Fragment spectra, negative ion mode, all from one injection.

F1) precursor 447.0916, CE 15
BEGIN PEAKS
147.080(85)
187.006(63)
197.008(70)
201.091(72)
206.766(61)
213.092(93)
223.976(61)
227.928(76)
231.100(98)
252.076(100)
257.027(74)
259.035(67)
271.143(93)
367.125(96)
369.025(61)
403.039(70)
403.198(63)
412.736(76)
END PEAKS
Best ion formula, uncertain: C21H19O11-. A better scan would help confirm this. Some main peaks are unassigned, so the spectrum may be mixed. Elutes at 4.2 min.

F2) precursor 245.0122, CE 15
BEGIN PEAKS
92.028(12)
93.034(37) "C6H5O-"
109.970(3)
136.015(13)
137.025(19) "C7H5O3-"
152.962(4)
165.055(100) "C9H9O3-"
166.058(7)
198.786(3)
231.947(6)
233.864(3)
243.044(5)
END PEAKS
Ion C9H9O6S-, likely [M-H]- of C9H10O6S; structure open. A better scan would help confirm this. Elutes at 4.2 min.
Structure candidates for C9H10O6S [M-H]-, most likely first: ethyl 4-hydroxybenzoate sulfate, CCOC(=O)c1ccc(OS(=O)(=O)O)cc1 (0.46); something else (0.54)

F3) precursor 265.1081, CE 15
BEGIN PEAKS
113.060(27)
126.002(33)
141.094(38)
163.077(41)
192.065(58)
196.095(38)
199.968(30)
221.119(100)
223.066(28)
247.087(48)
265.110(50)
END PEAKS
Best ion formula, uncertain: C14H17O5-. Elutes at 4.2 min.

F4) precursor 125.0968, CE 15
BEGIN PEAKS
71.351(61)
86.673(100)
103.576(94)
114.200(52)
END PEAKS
The ion is C8H13O-. May be an in-source fragment. Some main peaks are unassigned, so the spectrum may be mixed. Elutes at 4.3 min.

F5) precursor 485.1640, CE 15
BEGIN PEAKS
103.003(18) "C3H3O4-"
113.025(47) "C5H5O3-"
167.034(39) "C8H7O4-"
180.043(45)
181.050(29) "C9H9O4-"
201.092(25) "C13H13O2-"
203.069(22)
218.094(74)
219.096(17)
233.118(76) "C14H17O3-"
235.098(100) "C13H15O4-"
250.120(52)
251.124(19)
265.143(19) "C15H21O4-"
293.103(24) "C15H17O6-"
294.113(19)
309.131(35)
485.165(82) "C22H29O12- (precursor)"
END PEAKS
Ion C22H29O12-, likely [M-H]- of C22H30O12; structure open. Elutes at 4.3 min.

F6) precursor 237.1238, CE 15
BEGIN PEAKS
55.072(10)
57.985(4)
74.909(4)
89.980(5)
92.113(7)
105.990(6)
125.983(6)
132.905(9)
149.906(7)
173.893(6)
195.114(100) "C10H15N2O2-"
196.116(18)
196.122(8)
198.049(11)
206.797(4)
219.859(6)
219.866(6)
220.857(9)
END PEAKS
Ion C12H17N2O3-, likely [M-H]- of C12H18N2O3; structure open. A better scan would help confirm this. Elutes at 4.4 min.
Structure candidates for C12H18N2O3 [M-H]-, most likely first: CC(=O)NC(CCCCn1cccc1)C(=O)O (in silico) (0.14); something else (0.86)

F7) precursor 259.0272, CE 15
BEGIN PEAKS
132.896(3)
135.083(58) "C9H11O-"
136.085(5)
144.046(3)
148.898(4)
149.909(5)
150.911(3)
157.064(4)
163.057(3)
179.071(100) "C10H11O3-"
180.076(15)
186.071(4)
197.127(3)
207.860(6)
208.246(3)
225.870(3)
241.883(3)
259.029(19) "C10H11O6S- (precursor)"
END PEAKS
Best ion formula, uncertain: C10H11O6S-. A better scan would help confirm this. Elutes at 4.4 min.

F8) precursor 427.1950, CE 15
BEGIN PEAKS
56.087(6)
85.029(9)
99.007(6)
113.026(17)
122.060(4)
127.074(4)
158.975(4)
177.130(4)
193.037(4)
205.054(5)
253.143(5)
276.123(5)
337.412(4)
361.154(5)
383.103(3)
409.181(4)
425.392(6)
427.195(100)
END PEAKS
Not annotated. Elutes at 4.4 min.

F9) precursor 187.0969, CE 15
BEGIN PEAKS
107.050(100) "C7H7O-"
125.099(21)
151.193(40)
END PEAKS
Ion C9H15O4-, likely [M-H]- of C9H16O4; structure open. Elutes at 4.4 min.
Structure candidates for C9H16O4 [M-H]-, most likely first: Azelaic acid, O=C(O)CCCCCCCC(=O)O (0.26); something else (0.74)

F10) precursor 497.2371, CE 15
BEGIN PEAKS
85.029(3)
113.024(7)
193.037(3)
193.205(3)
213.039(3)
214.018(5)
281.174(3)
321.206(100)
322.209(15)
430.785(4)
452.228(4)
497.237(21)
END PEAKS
Mass differences fit C6H8O6 to 321.206. Elutes at 4.5 min.

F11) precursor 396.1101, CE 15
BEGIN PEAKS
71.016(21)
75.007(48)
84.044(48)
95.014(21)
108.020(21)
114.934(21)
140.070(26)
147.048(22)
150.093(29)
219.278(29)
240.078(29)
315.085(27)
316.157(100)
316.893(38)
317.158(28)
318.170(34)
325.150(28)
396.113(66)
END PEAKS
Not annotated. Elutes at 4.5 min.

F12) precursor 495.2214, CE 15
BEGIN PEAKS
85.030(4) "C4H5O2-"
113.025(3)
319.190(100) "C19H27O4-"
320.195(24)
321.195(3)
495.224(5) "C25H35O10- (precursor)"
END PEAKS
Ion C25H35O10-, likely [M-H]- of C25H36O10; structure open. Elutes at 4.5 min.

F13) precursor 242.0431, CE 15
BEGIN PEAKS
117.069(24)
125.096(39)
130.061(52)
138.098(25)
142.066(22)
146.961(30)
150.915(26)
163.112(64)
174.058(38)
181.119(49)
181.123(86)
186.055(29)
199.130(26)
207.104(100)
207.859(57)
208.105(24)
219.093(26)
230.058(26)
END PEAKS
Best ion formula, uncertain: C11H9NNaO4-. This ion alone may not settle the call. Some main peaks are unassigned, so the spectrum may be mixed. Elutes at 4.5 min.

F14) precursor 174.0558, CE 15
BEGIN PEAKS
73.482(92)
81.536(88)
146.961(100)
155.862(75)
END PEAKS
The ion is C10H8NO2-. A better scan would help confirm this. Some main peaks are unassigned, so the spectrum may be mixed. Elutes at 4.5 min.

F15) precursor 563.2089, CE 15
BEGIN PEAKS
113.024(6) "C5H5O3-"
137.025(3)
175.025(3)
193.034(4)
269.152(4)
270.152(7)
319.191(100)
320.193(15)
387.178(10) "C20H28NaO6-"
429.162(4)
495.221(10)
496.223(4)
563.209(14) "C26H36NaO12- (precursor)"
END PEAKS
Ion C26H36NaO12-, likely [M-H+HCOONa]- of C25H36O10; structure open. This ion alone may not settle the call. Elutes at 4.5 min.

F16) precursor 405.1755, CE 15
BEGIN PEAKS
75.008(6) "C2H3O3-"
85.030(7) "C4H5O2-"
87.008(4) "C3H3O3-"
99.081(6) "C6H11O-"
112.017(3)
113.025(18) "C5H5O3-"
129.092(9) "C7H13O2-"
149.131(3)
167.144(4) "C11H19O-"
175.022(3)
211.135(3) "C12H19O3-"
227.887(3)
229.145(4) "C12H21O4-"
302.127(3)
361.186(25) "C17H29O8-"
362.187(9)
387.165(15) "C18H27O9-"
405.176(100) "C18H29O10- (precursor)"
END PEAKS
Best ion formula, uncertain: C18H29O10-. Elutes at 4.7 min.

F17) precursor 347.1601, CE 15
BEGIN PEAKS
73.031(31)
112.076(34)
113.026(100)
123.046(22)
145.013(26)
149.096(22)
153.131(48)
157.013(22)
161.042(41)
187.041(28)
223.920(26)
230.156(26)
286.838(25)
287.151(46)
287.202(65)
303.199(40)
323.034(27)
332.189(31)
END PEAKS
No annotation. Elutes at 4.7 min.

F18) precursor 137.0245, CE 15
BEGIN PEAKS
65.041(19) "C5H5-"
93.035(100) "C6H5O-"
93.191(12)
122.032(15)
END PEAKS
Ion C7H5O3-, likely [M-H]- of C7H6O3; structure open. Elutes at 4.7 min.
Structure candidates for C7H6O3 [M-H]-, most likely first: Salicylic acid, O=C(O)c1ccccc1O (0.32); 4-oxocyclohexa-1,5-diene-1-carboxylic acid, O=C1C=CC(C(=O)O)=CC1 (0.12); 4-Hydroxybenzoic acid, O=C(O)c1ccc(O)cc1 (0.10); something else (0.46)

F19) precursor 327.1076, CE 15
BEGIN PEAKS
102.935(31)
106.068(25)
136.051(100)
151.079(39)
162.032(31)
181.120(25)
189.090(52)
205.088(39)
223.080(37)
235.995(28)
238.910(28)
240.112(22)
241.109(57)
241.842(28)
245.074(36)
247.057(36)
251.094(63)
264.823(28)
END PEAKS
Best ion formula, uncertain: C15H19O8-. A better scan would help confirm this. Some main peaks are unassigned, so the spectrum may be mixed. Elutes at 4.7 min.

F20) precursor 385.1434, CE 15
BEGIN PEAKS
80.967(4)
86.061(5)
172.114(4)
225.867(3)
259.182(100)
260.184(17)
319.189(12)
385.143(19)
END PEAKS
Ranked ion formulas (unconfirmed): C17H25N2O6S- 0.14. Elutes at 4.8 min.

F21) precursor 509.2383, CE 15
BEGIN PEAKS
85.031(7)
99.927(9)
117.018(7) "C4H5O4-"
158.966(8)
167.069(7)
203.891(9)
205.839(11)
263.235(12)
263.867(8)
333.207(100) "C20H29O4-"
334.202(9)
334.213(64)
373.107(12)
391.138(8) "C20H23O8-"
400.081(8)
421.761(7)
465.121(28)
509.245(21) "C26H37O10- (precursor)"
END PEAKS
Best ion formula, uncertain: C26H37O10-. Elutes at 4.8 min.

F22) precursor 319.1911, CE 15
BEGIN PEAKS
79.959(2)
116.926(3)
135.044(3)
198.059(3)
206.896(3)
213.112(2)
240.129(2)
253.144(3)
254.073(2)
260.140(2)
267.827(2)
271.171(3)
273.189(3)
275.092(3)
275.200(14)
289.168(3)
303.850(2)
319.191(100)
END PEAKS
Ion C19H27O4-, likely [M-H]- of C19H28O4; structure open. Elutes at 4.8 min.

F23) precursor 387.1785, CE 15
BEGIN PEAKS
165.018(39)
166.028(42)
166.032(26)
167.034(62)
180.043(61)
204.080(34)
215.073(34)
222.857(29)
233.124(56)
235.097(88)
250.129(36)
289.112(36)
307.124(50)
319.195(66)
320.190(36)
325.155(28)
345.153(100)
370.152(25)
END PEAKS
Best ion formula, uncertain: C20H28NaO6-. This ion alone may not settle the call. Some main peaks are unassigned, so the spectrum may be mixed. Elutes at 4.9 min.

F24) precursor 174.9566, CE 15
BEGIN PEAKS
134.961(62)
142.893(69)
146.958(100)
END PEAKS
Best ion formula, uncertain: CH5O6P2-. Some main peaks are unassigned, so the spectrum may be mixed. Elutes at 4.9 min.

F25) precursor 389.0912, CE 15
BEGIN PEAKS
80.966(11) "HO3S-"
137.024(11) "C7H5O3-"
165.017(10)
166.027(17)
167.035(36) "C8H7O4-"
180.043(45)
181.050(12) "C9H9O4-"
219.066(13) "C12H11O4-"
220.073(10)
230.276(10)
233.084(15)
235.098(71) "C13H15O4-"
236.101(12)
248.107(14)
250.121(17)
263.129(26) "C15H19O4-"
307.118(20) "C16H19O6-"
389.091(100) "C16H21O9S- (precursor)"
END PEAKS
Best ion formula, uncertain: C16H21O9S-. Elutes at 4.9 min.

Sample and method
Acquired on: Waters SYNAPT G2-S
